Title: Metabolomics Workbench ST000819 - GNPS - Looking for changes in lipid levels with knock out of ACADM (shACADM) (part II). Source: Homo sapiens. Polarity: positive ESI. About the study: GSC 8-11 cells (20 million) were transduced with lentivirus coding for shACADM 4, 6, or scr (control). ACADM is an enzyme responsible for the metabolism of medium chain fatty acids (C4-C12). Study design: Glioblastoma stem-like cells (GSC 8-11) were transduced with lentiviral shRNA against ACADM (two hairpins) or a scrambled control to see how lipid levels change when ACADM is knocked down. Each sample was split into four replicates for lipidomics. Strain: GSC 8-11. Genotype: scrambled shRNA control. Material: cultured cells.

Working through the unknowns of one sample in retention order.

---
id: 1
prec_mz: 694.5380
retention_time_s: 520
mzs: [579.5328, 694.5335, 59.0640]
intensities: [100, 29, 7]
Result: Candidate ion formulas, none certain: C44H72NO5+, score 0.14.

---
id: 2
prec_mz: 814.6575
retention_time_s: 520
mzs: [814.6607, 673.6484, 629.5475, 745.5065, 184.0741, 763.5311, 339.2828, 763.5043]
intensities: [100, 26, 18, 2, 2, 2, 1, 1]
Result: Ion formula probably C47H91NO7P+. The selected precursor is its M+2 isotope peak. Confidence 0.64.

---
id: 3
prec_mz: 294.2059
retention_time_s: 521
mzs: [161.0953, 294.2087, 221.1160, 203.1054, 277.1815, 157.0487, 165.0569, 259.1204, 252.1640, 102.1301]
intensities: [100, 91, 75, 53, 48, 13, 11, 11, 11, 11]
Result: Candidate ion formulas, none certain: C17H28NO3+, score 0.74. Under C17H28NO3+: fragment formulas: 277.1815 C17H25O3+, 221.1160 C13H17O3+, 161.0953 C11H13O+.

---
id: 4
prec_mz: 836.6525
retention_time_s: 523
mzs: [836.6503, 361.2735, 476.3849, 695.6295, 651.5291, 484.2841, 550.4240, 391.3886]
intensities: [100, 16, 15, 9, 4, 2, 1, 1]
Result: A weak lead: PE O-44:5, C49H90NO7P, [M+H]+. Confidence 0.55.
Assigned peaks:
361.2735 = C23H37O3+
476.3849 = C26H55NO4P+
484.2841 = C25H43NO6P+
550.4240 = C29H61NO6P+
651.5291 = C36H76O7P+
695.6295 = C47H83O3+
836.6503 = C49H91NO7P+ (precursor)

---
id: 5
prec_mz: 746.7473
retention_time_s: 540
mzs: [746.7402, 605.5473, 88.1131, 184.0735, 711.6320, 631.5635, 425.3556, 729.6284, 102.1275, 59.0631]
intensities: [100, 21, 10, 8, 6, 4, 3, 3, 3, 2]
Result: Low-mass fragments fit 102.1275 C6H16N+, 88.1131 C5H14N+.

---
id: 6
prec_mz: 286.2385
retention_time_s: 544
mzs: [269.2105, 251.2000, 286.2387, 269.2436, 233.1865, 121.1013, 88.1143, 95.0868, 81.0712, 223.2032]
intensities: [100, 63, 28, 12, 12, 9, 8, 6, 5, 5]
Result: Candidate ion formulas, none certain: C16H32NO3+, score 0.69. The first would be C16H31NO3 as [M+H]+. Under C16H32NO3+: fragments: 269.2105 C16H29O3+, 251.2000 C16H27O2+, 121.1013 C9H13+.

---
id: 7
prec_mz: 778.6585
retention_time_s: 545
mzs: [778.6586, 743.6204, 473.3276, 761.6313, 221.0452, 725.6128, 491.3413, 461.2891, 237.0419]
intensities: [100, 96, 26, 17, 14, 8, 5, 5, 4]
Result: Losses from the precursor: NH3 to 761.6313, H2O + NH3 to 743.6204.

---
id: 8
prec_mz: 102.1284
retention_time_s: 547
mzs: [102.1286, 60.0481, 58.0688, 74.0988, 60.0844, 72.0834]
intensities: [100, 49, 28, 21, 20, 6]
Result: Ion formula probably C6H16N+. Much of the strong signal is not assigned to this ion.

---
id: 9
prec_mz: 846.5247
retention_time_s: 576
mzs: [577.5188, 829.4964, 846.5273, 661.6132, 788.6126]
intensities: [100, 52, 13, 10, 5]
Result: Ion C40H82NO13P2+, likely [M+NH4]+ of C40H78O13P2; structure open. Confidence 0.71.
Assigned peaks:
829.4964 = C40H79O13P2+ loss of NH3
846.5273 = C40H82NO13P2+ (precursor)

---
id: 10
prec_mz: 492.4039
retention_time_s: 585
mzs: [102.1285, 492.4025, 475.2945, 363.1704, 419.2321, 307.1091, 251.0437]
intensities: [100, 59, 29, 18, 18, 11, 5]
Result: Ion formula probably C30H54NO4+. This spectrum alone may not be enough to confirm it. Confidence 0.58.

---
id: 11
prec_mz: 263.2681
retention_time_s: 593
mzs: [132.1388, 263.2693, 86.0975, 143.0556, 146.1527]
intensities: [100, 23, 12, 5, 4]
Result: The ion at 132.1388 would be the monomer if this is a proton-bound dimer. Low-mass fragments fit 132.1388 C7H18NO+.

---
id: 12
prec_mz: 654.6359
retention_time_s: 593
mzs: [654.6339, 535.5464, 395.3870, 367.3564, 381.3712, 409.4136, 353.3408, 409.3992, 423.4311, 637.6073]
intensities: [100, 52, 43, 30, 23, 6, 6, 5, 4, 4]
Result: Candidate ion formulas, none certain: C41H84NO4+, score 0.71. The first would be C41H80O4 as [M+NH4]+. Under C41H84NO4+: fragment formulas: 535.5464 C36H71O2+, 395.3870 C26H51O2+, 381.3712 C25H49O2+, 367.3564 C24H47O2+, 353.3408 C23H45O2+.

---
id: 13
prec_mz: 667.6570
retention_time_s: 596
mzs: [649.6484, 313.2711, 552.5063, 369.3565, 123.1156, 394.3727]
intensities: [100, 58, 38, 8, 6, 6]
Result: Ion formula probably C43H87O4+. Confidence 0.88.
Assigned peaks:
123.1156 = C9H15+
313.2711 = C19H37O3+
649.6484 = C43H85O3+ loss of H2O

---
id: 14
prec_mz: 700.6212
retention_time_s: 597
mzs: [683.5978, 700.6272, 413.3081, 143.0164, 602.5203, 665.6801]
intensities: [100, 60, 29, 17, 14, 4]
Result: Tentatively octadecyl 3-(3-octadecoxy-3-oxopropyl)sulfanylpropanoate, CCCCCCCCCCCCCCCCCCOC(=O)CCSCCC(=O)OCCCCCCCCCCCCCCCCCC or a related isomer (C42H82O4S, [M+NH4]+). Confidence 0.52.
Assigned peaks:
143.0164 = C6H7O2S+
602.5203 = C35H72NO4S+ loss of C7H14
683.5978 = C42H83O4S+ loss of NH3
700.6272 = C42H86NO4S+ (precursor)
Ranked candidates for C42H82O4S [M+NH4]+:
0.52 octadecyl 3-(3-octadecoxy-3-oxopropyl)sulfanylpropanoate, CCCCCCCCCCCCCCCCCCOC(=O)CCSCCC(=O)OCCCCCCCCCCCCCCCCCC
0.11 CC(C)CCCCCCCCCCCCCCCOC(=O)CCSCCC(=O)OCCCCCCCCCCCCCCCC(C)C
0.37 something else

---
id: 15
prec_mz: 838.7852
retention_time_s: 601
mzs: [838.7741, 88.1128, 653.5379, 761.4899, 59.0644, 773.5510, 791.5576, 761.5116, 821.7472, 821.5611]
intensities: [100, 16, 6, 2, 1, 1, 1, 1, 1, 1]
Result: Ion formula C52H104NO6+; adduct and structure open. Likely class: Glycerolipids. This scan alone may not settle the call. Confidence 0.97.
